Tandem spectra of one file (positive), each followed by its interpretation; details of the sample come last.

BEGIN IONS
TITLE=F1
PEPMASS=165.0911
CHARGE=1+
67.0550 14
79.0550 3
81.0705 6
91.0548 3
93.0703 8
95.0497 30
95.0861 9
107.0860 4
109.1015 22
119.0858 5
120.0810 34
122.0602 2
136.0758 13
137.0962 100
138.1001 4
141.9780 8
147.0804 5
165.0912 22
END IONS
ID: Losses from the precursor: CO to 137.0962. By mass alone: 137.0962 C9H13O+, 136.0758 C8H10NO+, 120.0810 C8H10N+, 119.0858 C9H11+, 109.1015 C8H13+, 95.0861 C7H11+, 95.0497 C6H7O+, 93.0703 C7H9+, 81.0705 C6H9+. No formula scored well. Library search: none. Retention 151 s.

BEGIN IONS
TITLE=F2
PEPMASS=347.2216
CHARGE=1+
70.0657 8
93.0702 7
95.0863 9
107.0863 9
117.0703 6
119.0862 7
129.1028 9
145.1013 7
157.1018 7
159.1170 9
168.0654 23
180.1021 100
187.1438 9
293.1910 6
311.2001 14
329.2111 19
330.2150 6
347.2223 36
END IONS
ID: The ion is C21H31O4+. Much of the strong signal is not assigned to this ion. Retention 151 s.

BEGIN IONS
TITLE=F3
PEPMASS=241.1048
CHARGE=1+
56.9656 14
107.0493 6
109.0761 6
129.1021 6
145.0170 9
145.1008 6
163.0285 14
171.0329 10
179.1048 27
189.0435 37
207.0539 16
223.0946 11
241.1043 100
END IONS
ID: Losses from the precursor: H2O to 223.0946. By mass alone: 129.1021 C6H13N2O+, 109.0761 C6H9N2+. No formula scored well. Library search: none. Retention 151 s.

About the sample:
Source: Rattus norvegicus
MS platform: Q Exactive
Sleep: ad libitum
Strain: Sprague Dawley
Treatment: prebiotic diet (GOS and polydextrose)
Latitude and longitude as deposited: 42.06 N, 87.67 W
Extract: methanol-water methanol-water (1:1)
Time: time point 4
Material: feces
Method: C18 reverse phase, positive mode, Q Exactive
Title: ONR Primary - Stool and Plasma
MassIVE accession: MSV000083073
